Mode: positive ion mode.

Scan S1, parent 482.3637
97.065 176 C6H9O+
98.097 106 C6H12N+
108.081 35
122.060 92 C7H8NO+
124.076 326 C7H10NO+
136.076 650 C8H10NO+
176.144 32
204.139 137 C13H18NO+
222.150 999 C13H20NO2+
482.357 277
What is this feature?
Tentative composition C31H48NO3+. Another ion of the same compound would help confirm this. (p = 0.89). Observed at 14.5 min.

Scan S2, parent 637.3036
459.212 41
460.227 38 C32H30NO2+
473.235 82
476.221 42
485.236 41
531.237 54 C30H33N3O6+•
559.272 446 C35H35N4O3+ (loss of C2H6O3)
577.282 98 C35H37N4O4+ (loss of C2H4O2)
619.293 350 C37H39N4O5+ (loss of H2O)
637.304 999 C37H41N4O6+ (precursor)
What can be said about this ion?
Tentative composition C37H41N4O6+. A better scan would help confirm this. (p = 0.58). Observed at 14.6 min.

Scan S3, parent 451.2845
91.054 124 C7H7+
93.070 298 C7H9+
105.070 241 C8H9+
109.065 437 C7H9O+
119.086 258 C9H11+
135.081 252 C9H11O+
151.076 361 C9H11O2+
157.101 125 C12H13+
312.209 393 C21H28O2+•
451.285 999 C29H39O4+ (precursor)
Which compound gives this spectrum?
Tentative composition C29H39O4+. (p = 0.78). Observed at 14.7 min.

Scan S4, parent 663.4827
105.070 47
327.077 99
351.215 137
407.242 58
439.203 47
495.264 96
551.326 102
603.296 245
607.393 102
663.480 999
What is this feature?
Ion formula C37H68NaO8+; adduct and structure open. A better scan would help confirm this. Observed at 14.8 min.

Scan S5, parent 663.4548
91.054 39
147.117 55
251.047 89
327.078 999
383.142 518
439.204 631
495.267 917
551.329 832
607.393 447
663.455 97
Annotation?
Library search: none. Tentative formulas, best first: C42H64O4P+ (95% of fragment height). Mass differences fit C4H8 to 607.393. Low-mass fragments fit 147.117 C11H15+. Observed at 14.5 min.

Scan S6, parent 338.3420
81.070 364 C6H9+
83.086 624 C6H11+
95.086 390 C7H11+
97.101 570 C7H13+
109.101 255 C8H13+
111.117 261 C8H15+
135.117 277 C10H15+
303.305 376 C22H39+ (loss of H2O + NH3)
321.315 396 C22H41O+ (loss of NH3)
338.342 999 C22H44NO+ (precursor)
What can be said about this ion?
Ion C22H44NO+, likely [M+H]+ of C22H43NO; structure open. (p = 0.98). Observed at 14.3 min.

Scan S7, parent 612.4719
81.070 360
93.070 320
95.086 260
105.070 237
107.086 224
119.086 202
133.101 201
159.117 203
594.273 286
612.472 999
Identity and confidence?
Tentative composition C39H63O5+. The selected precursor is its M+1 isotope peak. (p = 0.77). Observed at 14.4 min.

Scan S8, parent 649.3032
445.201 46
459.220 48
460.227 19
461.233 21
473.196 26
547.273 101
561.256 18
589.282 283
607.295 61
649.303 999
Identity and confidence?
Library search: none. No confident formula. Mass differences fit C2H2O to 607.295, C2H4O2 to 589.282. Observed at 14.6 min.

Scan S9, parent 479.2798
109.065 147 C7H9O+
119.086 71 C9H11+
135.081 62 C9H11O+
145.102 56 C11H13+
159.116 55
195.117 61 C15H15+
286.193 73 C19H26O2+•
312.208 283 C21H28O2+•
433.276 177
479.280 999 C30H39O5+ (precursor)
What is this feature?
Tentative composition C30H39O5+. (p = 0.87). Observed at 14.8 min.

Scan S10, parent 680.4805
114.144 59
278.695 72
327.078 789 C18H16O4P+
383.140 552 C22H24O4P+
404.041 65
439.205 529 C26H32O4P+
495.266 999 C30H40O4P+
551.330 585 C34H48O4P+
607.393 763 C38H56O4P+ (loss of C4H11N)
663.456 621 C42H64O4P+ (loss of NH3)
What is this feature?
Tentative composition C42H67NO4P+. (p = 0.50). Observed at 14.5 min.
Chance of each structure for C42H63O4P [M+NH4]+: 19% Tris(2,4-di-tert-butylphenyl)phosphate, CC(C)(C)c1ccc(OP(=O)(Oc2ccc(C(C)(C)C)cc2C(C)(C)C)Oc2ccc(C(C)(C)C)cc2C(C)(C)C)c(C(C)(C)C)c1 | 4% tris[4-(2,4,4-trimethylpentan-2-yl)phenyl] phosphate, CC(C)(C)CC(C)(C)c1ccc(OP(=O)(Oc2ccc(C(C)(C)CC(C)(C)C)cc2)Oc2ccc(C(C)(C)CC(C)(C)C)cc2)cc1 | 3% tris(3,5-ditert-butylphenyl) phosphate, CC(C)(C)c1cc(OP(=O)(Oc2cc(C(C)(C)C)cc(C(C)(C)C)c2)Oc2cc(C(C)(C)C)cc(C(C)(C)C)c2)cc(C(C)(C)C)c1 | 74% other

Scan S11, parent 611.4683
79.055 417 C6H7+
81.070 587 C6H9+
93.070 441 C7H9+
95.086 536 C7H11+
105.070 374 C8H9+
119.086 377 C9H11+
533.246 644
561.242 367
593.268 974
611.467 999 C39H63O5+ (precursor)
Identity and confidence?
Ion formula C39H63O5+; adduct and structure open. A better scan would help confirm this. (p = 0.96). Observed at 14.4 min.

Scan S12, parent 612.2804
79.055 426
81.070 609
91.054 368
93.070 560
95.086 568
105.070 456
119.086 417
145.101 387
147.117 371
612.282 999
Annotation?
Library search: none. Tentative formulas, best first: C33H42NO10+ (100% of fragment height). Assuming C33H42NO10+: fragment formulas: 147.117 C11H15+, 145.101 C11H13+, 119.086 C9H11+, 105.070 C8H9+, 95.086 C7H11+, 93.070 C7H9+, 91.054 C7H7+, 81.070 C6H9+, 79.055 C6H7+. Observed at 14.4 min.

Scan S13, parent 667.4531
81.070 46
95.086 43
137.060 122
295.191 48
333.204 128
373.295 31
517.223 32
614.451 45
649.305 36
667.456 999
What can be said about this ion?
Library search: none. Tentative formulas, best first: C39H64NaO7+ (69% of fragment height). Low-mass fragments fit 95.086 C7H11+, 81.070 C6H9+. Observed at 14.7 min.

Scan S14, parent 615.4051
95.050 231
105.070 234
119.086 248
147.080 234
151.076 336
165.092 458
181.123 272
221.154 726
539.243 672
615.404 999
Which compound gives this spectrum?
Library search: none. No confident formula. Low-mass fragments fit 119.086 C9H11+, 105.070 C8H9+, 95.050 C6H7O+. Observed at 14.8 min.

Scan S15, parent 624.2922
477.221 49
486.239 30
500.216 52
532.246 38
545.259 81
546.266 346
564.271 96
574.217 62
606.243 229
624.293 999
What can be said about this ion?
Tentative composition C36H39N4O6+. The selected precursor is its M+1 isotope peak. Observed at 14.4 min.

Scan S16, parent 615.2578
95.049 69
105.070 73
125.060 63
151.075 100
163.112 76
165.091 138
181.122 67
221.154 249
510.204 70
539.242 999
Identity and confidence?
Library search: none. Tentative formulas, best first: C36H39O9+ (100% of fragment height); C29H44O12P+ (100% of fragment height). Low-mass fragments fit 163.112 C11H15O+, 125.060 C7H9O2+, 105.070 C8H9+, 95.049 C6H7O+. Observed at 14.7 min.

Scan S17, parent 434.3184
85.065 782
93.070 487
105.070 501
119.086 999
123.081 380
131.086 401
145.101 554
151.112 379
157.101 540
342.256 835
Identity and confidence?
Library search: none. Tentative formulas, best first: C26H45NO2P+ (100% of fragment height). Low-mass fragments fit 157.101 C12H13+, 151.112 C10H15O+, 145.101 C11H13+, 131.086 C10H11+, 123.081 C8H11O+, 119.086 C9H11+, 105.070 C8H9+, 93.070 C7H9+, 85.065 C5H9O+. Observed at 14.6 min.

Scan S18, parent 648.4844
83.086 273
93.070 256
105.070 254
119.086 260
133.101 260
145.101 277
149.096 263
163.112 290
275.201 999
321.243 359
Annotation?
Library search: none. Tentative formulas, best first: C38H66NO7+ (100% of fragment height). Assuming C38H66NO7+: peaks explained: 321.243 C20H33O3+, 275.201 C18H27O2+, 163.112 C11H15O+, 149.096 C10H13O+, 145.101 C11H13+, 133.101 C10H13+, 119.086 C9H11+, 105.070 C8H9+, 93.070 C7H9+, 83.086 C6H11+. Observed at 14.4 min.

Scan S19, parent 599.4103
93.070 134 C7H9+
105.070 146 C8H9+
119.086 174 C9H11+
147.081 219 C10H11O+
157.102 149 C12H13+
165.091 572 C10H13O2+
203.143 209 C14H19O+
221.154 999 C14H21O2+
247.170 162 C16H23O2+
599.410 429 C40H55O4+ (precursor)
Identity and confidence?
Tentative composition C40H55O4+. (p = 0.81). Observed at 14.8 min.

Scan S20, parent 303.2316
71.050 351 C4H7O+
99.080 367 C6H11O+
119.086 228 C9H11+
133.101 261 C10H13+
157.101 228 C12H13+
159.117 262 C12H15+
165.128 203 C11H17O+
173.133 323 C13H17+
183.117 240
303.232 999 C20H31O2+ (precursor)
Annotation?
Tentative composition C20H31O2+. (p = 0.78). Observed at 14.5 min.

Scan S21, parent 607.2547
82.959 53
116.949 54
297.168 68 C14H23N3O4+•
350.725 56
502.197 83 C28H28N3O6+
503.245 72
516.210 79
547.234 376 C33H31N4O4+ (loss of C2H4O2)
575.229 639 C34H31N4O5+ (loss of CH4O)
607.256 999 C35H35N4O6+ (precursor)
Identity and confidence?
Ion C35H35N4O6+, likely [M+H]+ of C35H34N4O6; structure open. A better scan would help confirm this. (p = 0.76). Observed at 14.7 min.
Chance of each structure for C35H34N4O6 [M+H]+: 30% C=Cc1c(C)c2cc3nc(cc4[nH]c(cc5nc(cc1[nH]2)C(C)=C5CCC(=O)O)c(C)c4C=CC(=O)O)C(CCC(=O)O)=C3C | 70% other

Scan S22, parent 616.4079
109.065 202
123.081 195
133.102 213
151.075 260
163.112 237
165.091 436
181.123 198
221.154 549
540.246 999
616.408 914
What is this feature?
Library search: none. No confident formula. Low-mass fragments fit 163.112 C11H15O+, 133.102 C10H13+, 123.081 C8H11O+, 109.065 C7H9O+. Observed at 14.7 min.

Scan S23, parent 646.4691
83.086 343 C6H11+
119.086 315 C9H11+
133.101 283 C10H13+
145.101 312 C11H13+
149.097 325 C10H13O+
163.112 411 C11H15O+
223.170 245 C14H23O2+
275.201 999 C18H27O2+
291.195 465 C18H27O3+
321.243 590 C20H33O3+
Best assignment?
Tentative composition C38H64NO7+. Another ion of the same compound would help confirm this. (p = 0.67). Observed at 14.5 min.

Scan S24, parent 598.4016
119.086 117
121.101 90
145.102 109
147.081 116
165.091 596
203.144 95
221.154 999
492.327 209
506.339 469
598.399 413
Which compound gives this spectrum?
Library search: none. No confident formula. Low-mass fragments fit 145.102 C11H13+, 121.101 C9H13+, 119.086 C9H11+. Observed at 14.7 min.

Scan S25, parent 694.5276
79.055 328 C6H7+
81.070 517 C6H9+
93.070 478 C7H9+
95.086 400 C7H11+
107.086 414 C8H11+
119.086 319 C9H11+
133.101 322 C10H13+
275.201 999 C18H27O2+
321.243 380 C20H33O3+
529.390 840
Best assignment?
Tentative composition C40H72NO8+. A better scan would help confirm this. (p = 0.79). Observed at 14.3 min.

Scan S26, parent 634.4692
83.086 236 C6H11+
93.070 205 C7H9+
105.070 219 C8H9+
119.086 236 C9H11+
133.101 209 C10H13+
145.101 236 C11H13+
149.097 235 C10H13O+
163.112 281 C11H15O+
275.201 999 C18H27O2+
307.227 478 C19H31O3+
Annotation?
Tentative composition C37H64NO7+. (p = 0.60). Observed at 14.2 min.

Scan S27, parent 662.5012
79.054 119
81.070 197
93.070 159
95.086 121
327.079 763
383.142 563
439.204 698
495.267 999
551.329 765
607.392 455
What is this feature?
Tentative composition C39H68NO7+. A better scan would help confirm this. Some main peaks are unassigned, so the spectrum may be mixed. Observed at 14.5 min.

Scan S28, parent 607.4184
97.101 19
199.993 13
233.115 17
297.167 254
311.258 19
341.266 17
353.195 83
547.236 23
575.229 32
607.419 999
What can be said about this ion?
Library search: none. Tentative formulas, best first: C33H60NaO8+ (82% of fragment height). Low-mass fragments fit 97.101 C7H13+. Observed at 14.7 min.

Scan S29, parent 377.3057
81.070 83 C6H9+
93.070 37
95.086 77 C7H11+
107.086 41 C8H11+
109.065 121 C7H9O+
123.081 212 C8H11O+
179.143 999 C12H19O+
193.159 39
331.263 79 C22H35O2+ (loss of C2H6O)
377.306 889 C24H41O3+ (precursor)
Best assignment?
Ion C24H41O3+, likely [M+H]+ of C24H40O3; structure open. (p = 0.87). Observed at 14.2 min.
Chance of each structure for C24H40O3 [M+H]+: 16% CCCCCc1oc(C=CCCCCCCCCC(=O)OCC)c(C)c1C (in silico) | 84% other

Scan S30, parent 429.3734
81.070 347 C6H9+
93.070 220 C7H9+
95.086 487 C7H11+
109.101 232 C8H13+
145.101 221 C11H13+
149.096 253 C10H13O+
165.091 428 C10H13O2+
175.112 412 C12H15O+
411.363 540 C29H47O+ (loss of H2O)
429.373 999 C29H49O2+ (precursor)
What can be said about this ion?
Tentatively CCC(CCC(C)C1CCC2C3C(=O)C=C4CC(O)CCC4(C)C3CCC12C)C(C)C or a related isomer (C29H48O2, [M+H]+). (p = 0.51). Observed at 14.3 min.
Chance of each structure for C29H48O2 [M+H]+: 19% CCC(CCC(C)C1CCC2C3C(=O)C=C4CC(O)CCC4(C)C3CCC12C)C(C)C | 5% Stigmastane-3,6-dione, CCC(CCC(C)C1CCC2C3CC(=O)C4CC(=O)CCC4(C)C3CCC12C)C(C)C | 5% CCC(CCC(C)C1CCC2C3C(C=O)=C4CC(O)CCC4(C)C3CCC12C)C(C)C | 4% CCC(CCC(C)C1CCC2C3C(=O)C(=O)C4CCCCC4(C)C3CCC12C)C(C)C | 3% CC(C)C(CCO)CCC(C)C1CCC2C3C(=O)C=C4CCCCC4(C)C3CCC12C | 64% other

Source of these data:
Source given for the study: Solanum lycopersicum
Instrument: Q Exactive
Study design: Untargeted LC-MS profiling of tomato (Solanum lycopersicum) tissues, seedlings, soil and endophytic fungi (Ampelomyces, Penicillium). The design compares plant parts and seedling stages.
Extract: methanol-water (1:1)
Method: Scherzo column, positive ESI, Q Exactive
Material: soil
Data set: Tomato Endophyte Positive Mode
Keywords: Tomato, Endophyte
